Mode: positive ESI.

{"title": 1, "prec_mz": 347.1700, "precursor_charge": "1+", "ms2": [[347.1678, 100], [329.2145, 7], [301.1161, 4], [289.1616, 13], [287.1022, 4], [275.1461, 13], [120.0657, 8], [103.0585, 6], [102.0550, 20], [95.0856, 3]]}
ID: Fragments with one fitting formula: 120.0657 C4H10NO3+, 102.0550 C4H8NO2+, 95.0856 C7H11+. It comes off at 4.1 min.

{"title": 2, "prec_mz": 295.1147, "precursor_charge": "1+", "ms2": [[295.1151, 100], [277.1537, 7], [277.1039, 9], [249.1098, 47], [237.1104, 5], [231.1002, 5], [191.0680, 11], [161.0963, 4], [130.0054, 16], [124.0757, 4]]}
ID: Ion formula probably C13H20NaO6+. This ion alone may not settle the call. It comes off at 4.1 min.
Peak formulas, by exact mass: 295.1151 C13H20NaO6+ precursor; 249.1098 C12H18NaO4+ loss of CH2O2; 237.1104 C11H18NaO4+ loss of C2H2O2; 231.1002 C12H16NaO3+ loss of CH2O2 + H2O; 191.0680 C9H12NaO3+; 161.0963 C11H13O+

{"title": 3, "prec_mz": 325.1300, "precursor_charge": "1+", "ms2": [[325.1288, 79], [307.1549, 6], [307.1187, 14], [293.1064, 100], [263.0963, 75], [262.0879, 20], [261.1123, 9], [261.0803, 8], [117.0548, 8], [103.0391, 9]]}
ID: Precursor loses H2O to 307.1187. Fragments with one fitting formula: 117.0548 C5H9O3+, 103.0391 C4H7O3+. It comes off at 4.1 min.

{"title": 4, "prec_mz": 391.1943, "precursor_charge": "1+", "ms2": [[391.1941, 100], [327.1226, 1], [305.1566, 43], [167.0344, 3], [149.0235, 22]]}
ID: Ion formula probably C16H32NaO9+. It comes off at 4.1 min.
Peak formulas, by exact mass: 391.1941 C16H32NaO9+ precursor; 305.1566 C12H26NaO7+ loss of C4H6O2; 167.0344 C8H7O4+; 149.0235 C8H5O3+
Structure candidates for C16H32O9 [M+Na]+, most likely first: O=C(O)CCCOCCOCCOCCOCCOCCOCCO (in silico) 13%; none of these 87%

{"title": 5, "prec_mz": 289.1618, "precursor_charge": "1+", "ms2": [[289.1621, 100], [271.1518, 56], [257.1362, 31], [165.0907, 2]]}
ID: Ion formula probably C12H26NaO6+. This ion alone may not settle the call. It comes off at 4.1 min.
Peak formulas, by exact mass: 289.1621 C12H26NaO6+ precursor; 271.1518 C12H24NaO5+ loss of H2O; 257.1362 C11H22NaO5+ loss of CH4O

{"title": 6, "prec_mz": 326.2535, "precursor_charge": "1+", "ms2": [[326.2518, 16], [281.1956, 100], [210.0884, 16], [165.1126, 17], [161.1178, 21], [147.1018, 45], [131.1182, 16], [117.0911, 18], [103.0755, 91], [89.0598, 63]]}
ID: Ion formula probably C15H36NO6+. It comes off at 4.2 min.
Peak formulas, by exact mass: 326.2518 C15H36NO6+ precursor; 281.1956 C13H29O6+ loss of C2H7N; 165.1126 C7H17O4+; 161.1178 C8H17O3+; 147.1018 C7H15O3+; 117.0911 C6H13O2+; 103.0755 C5H11O2+; 89.0598 C4H9O2+

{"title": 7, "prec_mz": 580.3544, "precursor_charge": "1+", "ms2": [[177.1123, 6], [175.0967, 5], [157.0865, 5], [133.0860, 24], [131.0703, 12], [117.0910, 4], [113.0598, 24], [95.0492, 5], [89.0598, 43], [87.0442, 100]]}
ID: Ion formula probably C24H54NO14+. Likely class: Organooxygen compounds. It comes off at 4.2 min.
Peak formulas, by exact mass: 177.1123 C8H17O4+; 175.0967 C8H15O4+; 157.0865 C8H13O3+; 133.0860 C6H13O3+; 131.0703 C6H11O3+; 117.0910 C6H13O2+; 113.0598 C6H9O2+; 95.0492 C6H7O+; 89.0598 C4H9O2+; 87.0442 C4H7O2+
Structure candidates for C24H50O14 [M+NH4]+, most likely first: OCCOCCOCCOCCOCCOCCOCCOCCOCCOCCOCCOCCOO 20%; OCCOCCOCCOCCOCCOCCOOCCOCCOCCOCCOCCOCCO 4%; none of these 76%

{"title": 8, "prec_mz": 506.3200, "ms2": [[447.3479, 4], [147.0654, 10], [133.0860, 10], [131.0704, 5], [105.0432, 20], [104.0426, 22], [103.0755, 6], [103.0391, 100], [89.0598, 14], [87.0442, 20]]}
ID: Fragments with one fitting formula: 147.0654 C6H11O4+, 133.0860 C6H13O3+, 131.0704 C6H11O3+, 103.0755 C5H11O2+, 103.0391 C4H7O3+, 89.0598 C4H9O2+, 87.0442 C4H7O2+. It comes off at 4.2 min.

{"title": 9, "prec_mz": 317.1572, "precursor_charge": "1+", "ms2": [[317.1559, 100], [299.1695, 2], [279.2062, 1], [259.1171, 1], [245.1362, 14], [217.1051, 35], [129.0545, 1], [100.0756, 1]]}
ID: C13H26NaO7+; most likely C13H26O7 as [M+Na]+. No structure assigned. It comes off at 4.2 min.
Peak formulas, by exact mass: 317.1559 C13H26NaO7+ precursor; 245.1362 C10H22NaO5+ loss of C3H4O2; 217.1051 C8H18NaO5+
Structure candidates for C13H26O7 [M+Na]+, most likely first: CCOCCOCCOCCOCCOCCC(=O)O 22%; CCOC(=O)CCOCCOCCOCCOCCO 4%; none of these 74%

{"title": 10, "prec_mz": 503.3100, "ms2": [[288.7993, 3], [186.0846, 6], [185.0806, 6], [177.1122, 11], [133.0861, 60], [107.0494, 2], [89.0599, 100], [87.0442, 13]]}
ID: Fragments with one fitting formula: 133.0861 C6H13O3+, 89.0599 C4H9O2+, 87.0442 C4H7O2+. It comes off at 4.3 min.

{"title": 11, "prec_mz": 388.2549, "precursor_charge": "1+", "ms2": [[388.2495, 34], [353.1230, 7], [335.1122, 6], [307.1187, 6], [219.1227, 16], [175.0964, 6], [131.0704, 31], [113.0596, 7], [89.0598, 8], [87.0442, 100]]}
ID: Tentatively Octaethylene glycol, OCCOCCOCCOCCOCCOCCOCCOCCO (C16H34O9, [M+NH4]+). Likely class: Organooxygen compounds. It comes off at 4.3 min.
Peak formulas, by exact mass: 175.0964 C8H15O4+; 131.0704 C6H11O3+; 113.0596 C6H9O2+; 89.0598 C4H9O2+; 87.0442 C4H7O2+
Structure candidates for C16H34O9 [M+NH4]+, most likely first: Octaethylene glycol, OCCOCCOCCOCCOCCOCCOCCOCCO 57%; none of these 43%

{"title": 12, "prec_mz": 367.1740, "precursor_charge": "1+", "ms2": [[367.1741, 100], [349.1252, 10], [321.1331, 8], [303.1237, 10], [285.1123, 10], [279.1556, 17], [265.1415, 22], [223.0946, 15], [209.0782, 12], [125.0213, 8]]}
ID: Precursor loses C2H6O to 321.1331. It comes off at 4.3 min.

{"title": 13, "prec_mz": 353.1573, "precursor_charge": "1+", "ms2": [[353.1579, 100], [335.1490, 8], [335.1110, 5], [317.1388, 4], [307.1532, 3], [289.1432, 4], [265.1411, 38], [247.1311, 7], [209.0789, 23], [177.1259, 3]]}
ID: Ion formula probably C16H26NaO7+. This ion alone may not settle the call. It comes off at 4.4 min.
Peak formulas, by exact mass: 353.1579 C16H26NaO7+ precursor; 265.1411 C13H22NaO4+ loss of C3H4O3; 247.1311 C13H20NaO3+; 209.0789 C9H14NaO4+; 177.1259 C10H18NaO+

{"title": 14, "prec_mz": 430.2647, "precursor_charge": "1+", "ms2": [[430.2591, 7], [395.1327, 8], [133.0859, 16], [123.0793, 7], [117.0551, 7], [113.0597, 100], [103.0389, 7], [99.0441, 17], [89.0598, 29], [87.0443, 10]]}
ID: C18H40NO10+; most likely C18H36O10 as [M+NH4]+. No structure assigned. It comes off at 4.4 min.
Peak formulas, by exact mass: 133.0859 C6H13O3+; 117.0551 C5H9O3+; 113.0597 C6H9O2+; 103.0389 C4H7O3+; 99.0441 C5H7O2+; 89.0598 C4H9O2+; 87.0443 C4H7O2+

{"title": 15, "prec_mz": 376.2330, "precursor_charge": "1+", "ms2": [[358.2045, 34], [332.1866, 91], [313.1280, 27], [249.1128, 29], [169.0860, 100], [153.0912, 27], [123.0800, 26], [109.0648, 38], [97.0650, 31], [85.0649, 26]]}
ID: Ion formula probably C18H34NO7+. This scan alone may not settle the call. It comes off at 4.4 min.
Peak formulas, by exact mass: 169.0860 C9H13O3+; 153.0912 C9H13O2+; 123.0800 C8H11O+; 109.0648 C7H9O+; 97.0650 C6H9O+; 85.0649 C5H9O+

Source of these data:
Organism: Pseudo-nitzschia subpacifica
MS platform: Q-Exactive
Extract: filtered (DOM)
Material: culture dissolved organic matter
Dataset: Pseudonitzschia Metabolomes
Tags: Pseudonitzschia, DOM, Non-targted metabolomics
